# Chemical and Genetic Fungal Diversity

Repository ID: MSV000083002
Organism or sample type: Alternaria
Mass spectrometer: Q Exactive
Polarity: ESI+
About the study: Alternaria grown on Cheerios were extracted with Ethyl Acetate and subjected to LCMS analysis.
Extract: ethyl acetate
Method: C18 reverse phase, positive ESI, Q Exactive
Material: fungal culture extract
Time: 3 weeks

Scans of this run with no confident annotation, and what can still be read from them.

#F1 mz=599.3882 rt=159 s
msms = [(84.0807, 36, "C5H10N+"), (123.1166, 28, "C9H15+"), (159.0648, 14, "C7H11O4+"), (166.1587, 13, "C11H20N+"), (184.1693, 81, "C11H22NO+"), (202.1070, 14, "C9H16NO4+"), (216.1227, 100, "C10H18NO4+"), (298.2007, 43, "C16H28NO4+"), (499.3002, 13, "C25H43N2O8+"), (599.3889, 82, "C31H55N2O9+ precursor")]
Assignment: Tentative composition C31H55N2O9+. Estimated probability 0.67.

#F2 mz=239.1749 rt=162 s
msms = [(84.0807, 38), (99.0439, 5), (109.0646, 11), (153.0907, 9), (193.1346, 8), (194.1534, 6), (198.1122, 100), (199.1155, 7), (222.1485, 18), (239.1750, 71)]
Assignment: Tentative composition C13H23N2O2+. This ion alone may not settle the call.

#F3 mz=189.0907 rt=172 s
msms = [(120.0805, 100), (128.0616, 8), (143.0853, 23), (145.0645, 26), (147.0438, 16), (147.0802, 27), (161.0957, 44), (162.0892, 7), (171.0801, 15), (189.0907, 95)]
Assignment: Precursor loses CO to 161.0957, C2H2O to 147.0802, C3H6 to 147.0438, CH2O2 to 143.0853. Fragments with one fitting formula: 143.0853 C11H11+, 120.0805 C8H10N+. No formula scored well. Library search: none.

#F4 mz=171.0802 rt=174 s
msms = [(72.0443, 2), (89.0707, 3), (111.0439, 1), (115.0540, 1), (125.0594, 2), (128.0617, 12, "C10H8+•"), (143.0852, 58, "C11H11+ loss of CO"), (144.0887, 5), (153.0542, 2), (171.0800, 100, "C12H11O+ precursor")]
Assignment: Likely formula C12H10O ([M+H]+, ion C12H11O+). Estimated probability 0.85.

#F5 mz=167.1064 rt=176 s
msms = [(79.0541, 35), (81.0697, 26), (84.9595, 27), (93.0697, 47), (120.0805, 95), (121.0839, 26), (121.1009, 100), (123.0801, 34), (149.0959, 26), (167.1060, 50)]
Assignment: Precursor loses H2O to 149.0959. Fragments with one fitting formula: 149.0959 C10H13O+, 123.0801 C8H11O+, 120.0805 C8H10N+, 93.0697 C7H9+, 81.0697 C6H9+, 79.0541 C6H7+. No formula scored well. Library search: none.

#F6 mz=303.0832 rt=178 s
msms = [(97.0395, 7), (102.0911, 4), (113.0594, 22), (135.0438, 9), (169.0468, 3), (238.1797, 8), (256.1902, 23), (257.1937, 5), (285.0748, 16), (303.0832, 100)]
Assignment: Fragments with one fitting formula: 113.0594 C6H9O2+, 102.0911 C5H12NO+, 97.0395 C4H5N2O+. No formula scored well. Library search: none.

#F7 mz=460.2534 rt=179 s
msms = [(81.0697, 11, "C6H9+"), (84.0806, 9, "C5H10N+"), (102.0911, 10, "C5H12NO+"), (115.0387, 7, "C5H7O3+"), (123.1165, 35, "C9H15+"), (159.0648, 21, "C7H11O4+"), (189.0753, 9, "C8H13O5+"), (216.1226, 100, "C10H18NO4+"), (246.1330, 52, "C11H20NO5+"), (460.2530, 53, "C22H38NO9+ precursor")]
Assignment: Tentative composition C22H38NO9+. Estimated probability 0.87.

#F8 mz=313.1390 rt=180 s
msms = [(88.0391, 76, "C3H6NO2+"), (151.0862, 72, "C8H11N2O+"), (166.0859, 30, "C9H12NO2+"), (168.1016, 100, "C9H14NO2+"), (197.1281, 46, "C10H17N2O2+"), (198.1122, 82, "C10H16NO3+"), (254.0419, 62), (267.1336, 24, "C13H19N2O4+ loss of CH2O2"), (268.1172, 27, "C13H18NO5+ loss of CH3NO"), (272.0526, 23)]
Assignment: Likely formula C14H20N2O6 ([M+H]+, ion C14H21N2O6+). Estimated probability 0.80.

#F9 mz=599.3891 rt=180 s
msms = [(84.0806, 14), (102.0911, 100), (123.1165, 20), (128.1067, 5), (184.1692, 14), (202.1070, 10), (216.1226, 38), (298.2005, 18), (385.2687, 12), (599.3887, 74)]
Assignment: Ranked ion formulas (unconfirmed): C31H55N2O9+ (95% of fragment height). If C31H55N2O9+: fragment formulas: 385.2687 C20H37N2O5+, 298.2005 C16H28NO4+, 216.1226 C10H18NO4+, 202.1070 C9H16NO4+, 184.1692 C11H22NO+, 128.1067 C7H14NO+, 123.1165 C9H15+, 102.0911 C5H12NO+, 84.0806 C5H10N+. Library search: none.

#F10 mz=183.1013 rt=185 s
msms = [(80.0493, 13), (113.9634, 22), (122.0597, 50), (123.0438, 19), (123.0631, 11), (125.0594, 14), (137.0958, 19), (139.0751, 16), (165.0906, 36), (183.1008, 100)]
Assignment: Likely formula C10H14O3 ([M+H]+, ion C10H15O3+).

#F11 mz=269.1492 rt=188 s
msms = [(151.0387, 23, "C8H7O3+"), (172.0059, 14), (197.1280, 13, "C10H17N2O2+ loss of C3H4O2"), (209.1283, 15, "C11H17N2O2+ loss of C2H4O2"), (223.0531, 24), (224.1276, 29, "C12H18NO3+ loss of CH3NO"), (227.0101, 12), (241.1541, 12, "C12H21N2O3+ loss of CO"), (251.1390, 28, "C13H19N2O3+ loss of H2O"), (269.1497, 100, "C13H21N2O4+ precursor")]
Assignment: Likely formula C13H20N2O4 ([M+H]+, ion C13H21N2O4+). This scan alone may not settle the call. Estimated probability 0.80.

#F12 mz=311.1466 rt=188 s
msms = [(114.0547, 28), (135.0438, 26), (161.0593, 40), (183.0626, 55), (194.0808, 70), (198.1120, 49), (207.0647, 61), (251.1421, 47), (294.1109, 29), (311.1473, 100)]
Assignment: Fragments with one fitting formula: 114.0547 C5H8NO2+. No formula scored well. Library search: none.

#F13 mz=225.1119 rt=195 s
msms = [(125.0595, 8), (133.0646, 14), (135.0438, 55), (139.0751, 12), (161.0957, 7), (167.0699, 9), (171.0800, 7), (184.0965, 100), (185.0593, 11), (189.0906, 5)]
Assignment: Likely formula C12H16O4 ([M+H]+, ion C12H17O4+). Some main peaks are unassigned, so the spectrum may be mixed.

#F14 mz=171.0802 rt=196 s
msms = [(72.0443, 2), (89.0707, 4), (125.0594, 2), (128.0617, 12, "C10H8+•"), (136.0278, 2), (143.0069, 7), (143.0852, 58, "C11H11+ loss of CO"), (144.0886, 5), (153.0542, 2), (171.0799, 100, "C12H11O+ precursor")]
Assignment: Likely formula C12H10O ([M+H]+, ion C12H11O+). Estimated probability 0.83.

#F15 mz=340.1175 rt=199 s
msms = [(120.0442, 12, "C7H6NO+"), (150.0911, 6, "C9H12NO+"), (153.1019, 20), (157.0645, 25, "C11H9O+"), (161.0594, 10, "C10H9O2+"), (234.0904, 5, "C16H12NO+"), (262.0857, 8, "C17H12NO2+ loss of C2H6O3"), (282.0755, 8, "C16H12NO4+ loss of C3H6O"), (322.1078, 40, "C19H16NO4+ loss of H2O"), (340.1172, 100, "C19H18NO5+ precursor")]
Assignment: Ion formula C19H18NO5+; adduct and structure open. This scan alone may not settle the call. Estimated probability 0.90.

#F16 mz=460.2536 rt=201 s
msms = [(62.0602, 5, "C2H8NO+"), (81.0698, 6, "C6H9+"), (102.0912, 100, "C5H12NO+"), (123.1166, 17, "C9H15+"), (128.1068, 5, "C7H14NO+"), (283.0959, 10), (355.1168, 11), (378.0501, 7), (420.0969, 11), (460.2531, 39, "C22H38NO9+ precursor")]
Assignment: Likely formula C22H37NO9 ([M+H]+, ion C22H38NO9+). This scan alone may not settle the call. Estimated probability 0.74.
Structure candidates for C22H37NO9 [M+H]+, most likely first: COC(=O)CCC(=O)OCCOC(=O)CCC(=O)OCCN1C(C)(C)CC(O)CC1(C)C (in silico) (0.13); other (0.87)

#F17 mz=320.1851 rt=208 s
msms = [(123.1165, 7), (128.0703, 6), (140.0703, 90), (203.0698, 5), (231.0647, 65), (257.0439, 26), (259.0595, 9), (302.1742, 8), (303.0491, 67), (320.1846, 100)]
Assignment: Ion formula C18H26NO4+; adduct and structure open.

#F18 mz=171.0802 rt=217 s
msms = [(72.0443, 6), (89.0707, 10), (93.0697, 5), (107.0853, 5), (128.0617, 12, "C10H8+•"), (134.1042, 7), (135.0802, 7), (143.0852, 56, "C11H11+ loss of CO"), (153.0906, 6), (171.0800, 100, "C12H11O+ precursor")]
Assignment: Likely formula C12H10O ([M+H]+, ion C12H11O+). Estimated probability 0.83.

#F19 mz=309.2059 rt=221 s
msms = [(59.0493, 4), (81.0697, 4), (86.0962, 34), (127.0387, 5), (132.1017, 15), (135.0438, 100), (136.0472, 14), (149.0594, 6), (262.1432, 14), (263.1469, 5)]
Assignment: Fragments with one fitting formula: 132.1017 C6H14NO2+, 127.0387 C6H7O3+, 86.0962 C5H12N+. No formula scored well. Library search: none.

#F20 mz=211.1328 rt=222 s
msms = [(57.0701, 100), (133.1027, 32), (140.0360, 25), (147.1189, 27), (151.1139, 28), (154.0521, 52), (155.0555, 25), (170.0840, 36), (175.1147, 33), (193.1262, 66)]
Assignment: Fragments with one fitting formula: 57.0701 C4H9+. No formula scored well. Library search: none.

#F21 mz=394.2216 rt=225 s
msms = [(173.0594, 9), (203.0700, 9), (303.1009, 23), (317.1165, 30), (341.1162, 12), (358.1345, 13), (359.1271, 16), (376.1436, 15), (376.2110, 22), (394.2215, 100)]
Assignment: Ion formula C21H32NO6+; adduct and structure open. This scan alone may not settle the call.

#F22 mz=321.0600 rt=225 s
msms = [(140.0703, 26), (203.0698, 9, "C12H11O3+"), (204.0777, 9), (229.0491, 7, "C13H9O4+ loss of C2H4O4"), (231.0646, 100, "C13H11O4+ loss of C2H2O4"), (232.0680, 7), (233.0803, 7, "C13H13O4+ loss of C2O4"), (277.0700, 44, "C14H13O6+ loss of CO2"), (303.0492, 31, "C15H11O7+ loss of H2O"), (321.0595, 42, "C15H13O8+ precursor")]
Assignment: Tentatively alternarian acid, COc1cc(O)c(C(=O)O)c(-c2c(C)cc(C(=O)O)oc2=O)c1 or a related isomer (C15H12O8, [M+H]+). Estimated probability 0.54.
Structure candidates for C15H12O8 [M+H]+, most likely first: alternarian acid, COc1cc(O)c(C(=O)O)c(-c2c(C)cc(C(=O)O)oc2=O)c1 (0.10); Alternatain B, COc1cc(O)c(C(=O)O)c(-c2cc(=O)oc(C(=O)O)c2C)c1 (0.05); other (0.85)

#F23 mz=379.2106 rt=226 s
msms = [(109.1010, 51, "C8H13+"), (123.0438, 49, "C7H7O2+"), (145.1009, 67, "C11H13+"), (154.0495, 81), (187.1478, 59, "C14H19+"), (210.1121, 100), (325.1784, 50, "C21H25O3+ loss of 3 H2O"), (343.1889, 95, "C21H27O4+ loss of 2 H2O"), (361.1584, 76), (361.2009, 69, "C21H29O5+ loss of H2O")]
Assignment: Likely formula C21H30O6 ([M+H]+, ion C21H31O6+). Estimated probability 0.77.

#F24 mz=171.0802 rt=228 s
msms = [(72.0443, 4), (89.0707, 8), (93.0697, 4), (107.0854, 4), (128.0618, 11, "C10H8+•"), (135.0802, 4), (143.0852, 56, "C11H11+ loss of CO"), (144.0888, 4), (153.0906, 4), (171.0800, 100, "C12H11O+ precursor")]
Assignment: Likely formula C12H10O ([M+H]+, ion C12H11O+). Estimated probability 0.84.

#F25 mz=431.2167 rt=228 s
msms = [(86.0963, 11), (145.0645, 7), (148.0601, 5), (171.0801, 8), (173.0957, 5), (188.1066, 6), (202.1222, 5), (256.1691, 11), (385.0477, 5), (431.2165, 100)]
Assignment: Ranked ion formulas (unconfirmed): C23H31N2O6+ (86% of fragment height). Top candidate: [M+H]+ of C23H30N2O6. If C23H31N2O6+: fragment formulas: 256.1691 C17H22NO+, 202.1222 C13H16NO+, 188.1066 C12H14NO+, 173.0957 C12H13O+, 171.0801 C12H11O+, 148.0601 C5H10NO4+, 145.0645 C10H9O+, 86.0963 C5H12N+. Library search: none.

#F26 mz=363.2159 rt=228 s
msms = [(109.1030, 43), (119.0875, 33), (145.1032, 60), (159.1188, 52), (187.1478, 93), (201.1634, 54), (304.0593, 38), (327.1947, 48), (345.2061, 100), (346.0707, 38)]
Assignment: Ion formula C21H31O5+; adduct and structure open. This scan alone may not settle the call. Some main peaks are unassigned, so the spectrum may be mixed.

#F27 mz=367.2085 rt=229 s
msms = [(81.0697, 3, "C6H9+"), (109.1011, 3, "C8H13+"), (154.0496, 3), (187.0750, 3, "C12H11O2+"), (188.0788, 3), (213.1271, 2, "C15H17O+"), (349.0703, 5), (349.1970, 6, "C18H30NaO5+ loss of H2O"), (349.2368, 3), (367.2080, 100, "C18H32NaO6+ precursor")]
Assignment: Tentative composition C18H32NaO6+. Estimated probability 0.80.

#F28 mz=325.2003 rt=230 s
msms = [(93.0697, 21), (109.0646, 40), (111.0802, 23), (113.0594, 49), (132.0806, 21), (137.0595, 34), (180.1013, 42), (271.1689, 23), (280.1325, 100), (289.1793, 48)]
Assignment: Precursor loses 2 H2O to 289.1793, 3 H2O to 271.1689. Fragments with one fitting formula: 137.0595 C8H9O2+, 132.0806 C9H10N+, 113.0594 C6H9O2+, 111.0802 C7H11O+, 109.0646 C7H9O+, 93.0697 C7H9+. No formula scored well. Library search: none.

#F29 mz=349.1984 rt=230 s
msms = [(81.0697, 6, "C6H9+"), (100.1119, 15), (101.1152, 7), (109.1010, 5, "C8H13+"), (154.0495, 7), (277.2159, 6), (303.0645, 11), (331.1885, 6), (331.2270, 6), (349.1979, 100, "C18H30NaO5+ precursor")]
Assignment: Tentative composition C18H30NaO5+. This scan alone may not settle the call. Estimated probability 0.84.
Structure candidates for C18H30O5 [M+Na]+, most likely first: 2,3-dinor-15-F2t-IsoP, CCCCCC(O)C=CC1C(O)CC(O)C1CC=CCC(=O)O (0.08); 2,3-Dinor-PGE1, CCCCCC(O)C=CC1C(O)CC(=O)C1CCCCC(=O)O (0.03); other (0.89)

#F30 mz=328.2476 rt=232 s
msms = [(109.1010, 31, "C8H13+"), (119.0853, 22, "C9H11+"), (123.0438, 22, "C7H7O2+"), (145.1009, 29, "C11H13+"), (187.1478, 24), (189.1635, 37), (212.0702, 43), (240.0650, 64), (311.1995, 21), (328.2477, 100, "C18H34NO4+ precursor")]
Assignment: Ion formula C18H34NO4+; adduct and structure open. This scan alone may not settle the call. Estimated probability 0.97.

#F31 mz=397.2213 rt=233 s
msms = [(97.1011, 23, "C7H13+"), (109.1010, 21, "C8H13+"), (145.1009, 20, "C11H13+"), (153.1271, 25, "C10H17O+"), (173.0957, 25, "C12H13O+"), (191.1064, 33, "C12H15O2+"), (191.1427, 36, "C13H19O+"), (209.1532, 100, "C13H21O2+"), (361.1991, 34, "C21H29O5+ loss of 2 H2O"), (379.2090, 23)]
Assignment: Tentative composition C21H33O7+. This scan alone may not settle the call. Estimated probability 0.87.

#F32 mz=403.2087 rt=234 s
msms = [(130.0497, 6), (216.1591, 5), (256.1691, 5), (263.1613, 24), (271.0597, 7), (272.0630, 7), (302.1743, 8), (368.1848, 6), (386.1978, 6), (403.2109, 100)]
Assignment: Fragments with one fitting formula: 130.0497 C5H8NO3+. No formula scored well. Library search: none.

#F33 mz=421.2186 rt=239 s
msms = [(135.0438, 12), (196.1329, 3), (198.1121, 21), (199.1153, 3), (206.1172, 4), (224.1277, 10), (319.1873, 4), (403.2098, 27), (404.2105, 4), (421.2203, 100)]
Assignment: Tentative composition C21H34NaO7+. This scan alone may not settle the call.

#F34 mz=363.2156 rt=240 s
msms = [(119.0853, 38, "C9H11+"), (145.1009, 62, "C11H13+"), (147.1165, 51, "C11H15+"), (150.0910, 61), (159.1165, 45, "C12H15+"), (168.1016, 78), (187.1478, 100, "C14H19+"), (197.0805, 79, "C10H13O4+"), (201.1633, 63, "C15H21+"), (345.2052, 59, "C21H29O4+ loss of H2O")]
Assignment: Likely formula C21H30O5 ([M+H]+, ion C21H31O5+). Estimated probability 0.78.
